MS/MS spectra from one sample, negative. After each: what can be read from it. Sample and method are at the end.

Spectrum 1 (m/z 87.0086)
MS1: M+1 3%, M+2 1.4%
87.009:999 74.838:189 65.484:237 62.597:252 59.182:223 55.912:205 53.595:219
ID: Ion formula C3H3O3-; adduct and structure open. May be an in-source fragment. Much of the strong signal is not assigned to this ion. Eluted at 6.0 min. CE 35.

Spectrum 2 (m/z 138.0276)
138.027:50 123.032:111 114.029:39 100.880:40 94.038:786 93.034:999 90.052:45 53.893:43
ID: Ion C7H5O3-, likely [M-H]- of C7H6O3; structure open. The selected precursor is its M+1 isotope peak. Confidence 0.90. The spectrum may be mixed. Eluted at 6.0 min. CE 35.

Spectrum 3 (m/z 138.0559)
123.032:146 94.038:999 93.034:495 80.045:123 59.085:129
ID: Ion C7H8NO2-, likely [M-H]- of C7H9NO2; structure open. Much of the strong signal is not assigned to this ion. The spectrum may be mixed. Eluted at 6.0 min. CE 35.

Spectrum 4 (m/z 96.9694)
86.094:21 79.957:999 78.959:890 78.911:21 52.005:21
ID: Likely inorganic or metal-containing ion. Confidence 0.65. The spectrum may be mixed. Eluted at 6.0 min. CE 35.

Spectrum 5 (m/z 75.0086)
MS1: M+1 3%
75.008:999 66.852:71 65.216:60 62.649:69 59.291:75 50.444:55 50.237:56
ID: Ion formula C2H3O3-; adduct and structure open. This scan alone may not settle the call. Eluted at 6.1 min. CE 35.

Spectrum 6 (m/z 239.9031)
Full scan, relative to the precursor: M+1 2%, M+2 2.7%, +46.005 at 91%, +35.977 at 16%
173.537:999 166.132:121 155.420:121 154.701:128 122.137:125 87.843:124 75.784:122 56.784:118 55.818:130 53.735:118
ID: Likely iron adduct ion: FeC3H4O7S-. This scan alone may not settle the call. Confidence 0.78. Eluted at 6.1 min. CE 35.

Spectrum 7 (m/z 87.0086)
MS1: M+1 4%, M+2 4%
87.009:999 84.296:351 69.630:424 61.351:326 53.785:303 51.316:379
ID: Ion formula C3H3O3-; adduct and structure open. May be an in-source fragment. Much of the strong signal is not assigned to this ion. Eluted at 6.1 min. CE 35.

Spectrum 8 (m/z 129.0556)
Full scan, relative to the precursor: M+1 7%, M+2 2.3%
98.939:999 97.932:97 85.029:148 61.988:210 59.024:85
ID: Tentative composition C6H9O3-. This scan alone may not settle the call. Much of the strong signal is not assigned to this ion. Eluted at 6.1 min. CE 35.

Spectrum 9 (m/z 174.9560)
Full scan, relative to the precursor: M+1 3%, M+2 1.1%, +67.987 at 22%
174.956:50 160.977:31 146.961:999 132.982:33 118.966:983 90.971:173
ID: Likely calcium adduct ion: CaC3H3O6-. Confidence 0.89. Eluted at 6.1 min. CE 35.

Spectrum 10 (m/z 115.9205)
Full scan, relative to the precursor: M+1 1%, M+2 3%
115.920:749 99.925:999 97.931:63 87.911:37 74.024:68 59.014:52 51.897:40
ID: No confident match or formula. Eluted at 6.1 min. CE 35.

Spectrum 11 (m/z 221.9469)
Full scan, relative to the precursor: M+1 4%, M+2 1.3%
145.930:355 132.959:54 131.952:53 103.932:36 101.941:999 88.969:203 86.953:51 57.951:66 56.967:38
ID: Likely inorganic or metal-containing ion. Confidence 0.80. Eluted at 6.1 min. CE 35.

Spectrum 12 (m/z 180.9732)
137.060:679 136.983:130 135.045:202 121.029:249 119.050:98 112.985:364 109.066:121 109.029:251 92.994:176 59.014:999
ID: Tentative composition C3HF3NaO4-. Another ion of the same compound would help confirm this. Much of the strong signal is not assigned to this ion. The spectrum may be mixed. Eluted at 6.1 min. CE 35.

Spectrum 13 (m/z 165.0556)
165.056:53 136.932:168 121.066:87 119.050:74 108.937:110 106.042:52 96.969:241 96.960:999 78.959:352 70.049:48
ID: Ion formula C9H9O3-; adduct and structure open. Much of the strong signal is not assigned to this ion. The spectrum may be mixed. Eluted at 6.1 min. CE 35.

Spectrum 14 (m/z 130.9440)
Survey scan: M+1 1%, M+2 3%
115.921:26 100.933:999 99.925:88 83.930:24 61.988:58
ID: Likely inorganic or metal-containing ion. Confidence 0.80. Eluted at 6.2 min. CE 35.

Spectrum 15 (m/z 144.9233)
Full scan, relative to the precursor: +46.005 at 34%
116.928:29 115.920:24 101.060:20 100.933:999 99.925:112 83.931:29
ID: Likely inorganic or metal-containing ion. Confidence 0.80. Eluted at 6.2 min. CE 35.

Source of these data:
Organism or sample type: Homo sapiens
Acquired on: Thermo Fusion Tribrid Orbitrap
Treatment: before FMT-AID
Material: colon biopsy
Clinical group: ulcerative colitis
Sample metadata: factor: Pre-FMT; chromatography: Reversed phase; ACQUITY UPLC CSH C18 (100 x 1 mm, 1.7 um); sample source: Biopsy
Project: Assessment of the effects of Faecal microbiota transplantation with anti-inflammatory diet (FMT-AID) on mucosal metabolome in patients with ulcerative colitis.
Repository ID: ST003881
